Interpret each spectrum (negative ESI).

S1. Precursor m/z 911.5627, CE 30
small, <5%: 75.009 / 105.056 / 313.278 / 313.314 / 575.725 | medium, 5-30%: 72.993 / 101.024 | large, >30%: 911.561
Unknown. RT = 8.5 min

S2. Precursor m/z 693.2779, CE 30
small, <5%: 67.074 / 73.029 [C3H5O2-] / 83.014 [C4H3O2-] / 95.014 [C5H3O2-] / 99.009 [C4H3O3-] / 125.097 [C8H13O-] / 129.056 [C6H9O3-] / 158.891 / 211.136 / 676.081 | medium, 5-30%: 71.014 [C3H3O2-] / 77.034 / 85.029 [C4H5O2-] / 89.024 [C3H5O3-] / 101.024 [C4H5O3-] / 113.025 [C5H5O3-] / 119.035 [C4H7O4-] / 161.046 [C6H9O5-] / 179.056 [C6H11O6-] | large, >30%: 59.014 [C2H3O2-] / 693.277 [C34H45O15- (precursor)]
Ion formula probably C34H45O15-. Estimated probability 0.78. RT = 8.5 min.
Structure candidates, most likely first: Nomilin glucoside, CC(=O)OC1CC(=O)OC(C)(C)C2CC(=O)C3(C)C(CCC(C)(C(OC4OC(CO)C(O)C(O)C4O)c4ccoc4)C34OC4C(=O)O)C12C as [M-H]- (0.39) | COC(=O)C1(C)C(C2(C)C=CC(=O)C(C)(C)C2COC2OC(CO)C(O)C(O)C2O)CCC2(C)C(c3ccoc3)OC(=O)C3OC321 as [M+HCOO]- (0.04) | none of these (0.57)

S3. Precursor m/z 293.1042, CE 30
small, <5%: 133.065 [C9H9O- (C6H8O5 lost)] / 205.053 / 205.124 [C13H17O2- (C2O4 lost)] / 249.089 | medium, 5-30%: 221.119 [C13H17O3- (C2O3 lost)] | large, >30%: 177.056 [C10H9O3- (C5H8O3 lost)] / 177.129 [C12H17O- (C3O5 lost)] / 249.114 [C14H17O4- (CO2 lost)] / 293.104 [C15H17O6- (precursor)]
C15H17O6-; most likely C15H18O6 as [M-H]-. No structure assigned. Estimated probability 0.85. RT = 8.6 min

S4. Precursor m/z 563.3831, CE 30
small, <5%: 84.995 / 100.903 / 120.018 / 156.079 / 270.964 / 271.231 / 302.179 / 308.326 / 446.698 / 477.371 [C28H49N2O4- (C2H2N2O2 lost)] | medium, 5-30%: 173.105 [C6H13N4O2-] / 521.359 [C29H49N2O6- (CH2N2 lost)] | large, >30%: 131.083 [C5H11N2O2-] / 563.382 [C30H51N4O6- (precursor)]
[M-H]- of C30H52N4O6; probably Arg-CA, CC(CCC(=O)NC(CCCNC(=N)N)C(=O)O)C1CCC2C3C(O)CC4CC(O)CCC4(C)C3CC(O)C12C or a near isomer. Class: Steroids and steroid derivatives. Estimated probability 0.90. RT = 8.6 min

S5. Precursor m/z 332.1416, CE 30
small, <5%: 68.048 / 72.009 [C2H2NO2-] / 86.025 [C3H4NO2-] / 92.051 [C6H6N-] / 142.066 [C10H8N- (C10H10N2O2 lost)] / 171.081 / 215.084 / 222.109 / 255.094 / 256.100 / 258.113 / 271.125 [C19H15N2- (CH3NO2 lost)] / 314.130 [C20H16N3O- (H2O lost)] | medium, 5-30%: 68.052 / 74.025 [C2H4NO2-] / 171.093 [C11H11N2- (C9H7NO2 lost)] / 203.082 [C11H11N2O2- (C9H7N lost)] / 245.109 [C17H13N2- (C3H5NO2 lost)] / 288.152 | large, >30%: 116.051 [C8H6N-] / 257.109 [C18H13N2- (C2H5NO2 lost)] / 332.141 [C20H18N3O2- (precursor)]
[M-H]- of C20H19N3O2; a weak lead is NC(Cc1c(Cc2c[nH]c3ccccc23)[nH]c2ccccc12)C(=O)O or something close to it. Estimated probability 0.51. RT = 8.6 min.
Structure candidates for C20H19N3O2 [M-H]-, most likely first: NC(Cc1c(Cc2c[nH]c3ccccc23)[nH]c2ccccc12)C(=O)O (0.39) | none of these (0.61)

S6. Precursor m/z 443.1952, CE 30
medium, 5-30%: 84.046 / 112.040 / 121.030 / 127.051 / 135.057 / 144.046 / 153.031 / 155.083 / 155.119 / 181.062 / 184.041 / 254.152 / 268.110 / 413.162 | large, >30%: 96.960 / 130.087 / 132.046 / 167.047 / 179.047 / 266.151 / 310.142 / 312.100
Tentative formulas, best first: C21H32ClN2O6- 0.16. RT = 8.6 min

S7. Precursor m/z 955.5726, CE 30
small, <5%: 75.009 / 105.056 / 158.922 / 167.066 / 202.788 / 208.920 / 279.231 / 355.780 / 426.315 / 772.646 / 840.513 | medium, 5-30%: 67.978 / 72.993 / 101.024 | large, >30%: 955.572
No annotation. RT = 8.6 min

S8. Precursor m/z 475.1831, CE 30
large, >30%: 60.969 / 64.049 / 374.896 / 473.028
Composition C21H31O12-; not identified further. This ion alone may not settle the call. Some main peaks are unassigned, so the spectrum may be mixed. RT = 8.6 min

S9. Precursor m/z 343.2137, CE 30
small, <5%: 59.014 [C2H3O2-] / 71.050 [C4H7O-] / 79.957 / 83.050 [C5H7O-] / 85.030 [C4H5O2-] / 95.050 [C6H7O-] / 97.066 [C6H9O-] / 125.097 [C8H13O-] / 127.077 [C7H11O2-] / 135.082 [C9H11O-] / 185.118 [C10H17O3- (C8H14O3 lost)] / 195.139 [C12H19O2- (C6H12O4 lost)] / 201.115 / 211.134 [C12H19O3- (C6H12O3 lost)] / 229.018 / 289.182 [C18H25O3- (3 H2O lost)] / 325.203 [C18H29O5- (H2O lost)] | medium, 5-30%: 96.960 / 171.103 [C9H15O3- (C9H16O3 lost)] / 209.119 [C12H17O3- (C6H14O3 lost)] / 229.145 [C12H21O4- (C6H10O2 lost)] | large, >30%: 343.213 [C18H31O6- (precursor)]
Ion formula probably C18H31O6-. Class: Fatty Acyls. Estimated probability 0.83. RT = 8.7 min

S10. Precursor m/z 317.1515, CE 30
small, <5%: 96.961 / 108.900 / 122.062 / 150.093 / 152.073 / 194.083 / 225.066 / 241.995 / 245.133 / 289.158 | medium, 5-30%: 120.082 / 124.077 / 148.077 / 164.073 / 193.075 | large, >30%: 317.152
Tentative formulas, best first: C17H21N2O4- 0.72. If right, neutral C17H22N2O4, [M-H]-. Assuming C17H21N2O4-: fragment formulas: 194.083 C10H12NO3-, 150.093 C9H12NO-, 148.077 C9H10NO-, 124.077 C7H10NO-, 122.062 C7H8NO-, 120.082 C8H10N-. RT = 8.7 min

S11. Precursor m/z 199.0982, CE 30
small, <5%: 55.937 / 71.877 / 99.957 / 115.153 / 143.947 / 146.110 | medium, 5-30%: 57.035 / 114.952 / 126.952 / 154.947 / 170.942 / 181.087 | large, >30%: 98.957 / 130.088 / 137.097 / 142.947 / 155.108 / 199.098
Composition C10H15O4-; not identified further. RT = 8.7 min

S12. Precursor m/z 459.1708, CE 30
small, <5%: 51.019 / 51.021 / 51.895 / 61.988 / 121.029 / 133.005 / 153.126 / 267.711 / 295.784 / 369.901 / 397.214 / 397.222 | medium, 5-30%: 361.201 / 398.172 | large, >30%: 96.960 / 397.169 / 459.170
Tentative formulas, best first: C22H27N4O5S- 0.70. If right, neutral C22H28N4O5S, [M-H]-. Assuming C22H27N4O5S-: assigned ions: 397.169 C21H25N4O2S-, 121.029 C7H5O2-, 96.960 HO4S-. RT = 8.7 min

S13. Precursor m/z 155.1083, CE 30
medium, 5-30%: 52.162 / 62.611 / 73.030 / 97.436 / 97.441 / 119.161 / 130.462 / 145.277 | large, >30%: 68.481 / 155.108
Composition C9H15O2-; not identified further. A better scan would help confirm this. RT = 8.7 min

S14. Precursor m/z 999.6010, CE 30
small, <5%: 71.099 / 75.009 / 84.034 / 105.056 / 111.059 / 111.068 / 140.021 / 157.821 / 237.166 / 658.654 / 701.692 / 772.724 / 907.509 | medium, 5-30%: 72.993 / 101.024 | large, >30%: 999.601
Unknown. RT = 8.8 min

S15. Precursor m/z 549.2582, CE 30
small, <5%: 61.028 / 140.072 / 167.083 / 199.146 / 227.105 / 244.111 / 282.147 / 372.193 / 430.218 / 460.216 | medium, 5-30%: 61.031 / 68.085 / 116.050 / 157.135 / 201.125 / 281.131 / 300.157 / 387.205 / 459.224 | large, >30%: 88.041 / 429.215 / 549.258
Precursor loses C6H10O5 to 387.205. RT = 8.8 min

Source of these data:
MS platform: Thermo Scientific Q Exactive Plus
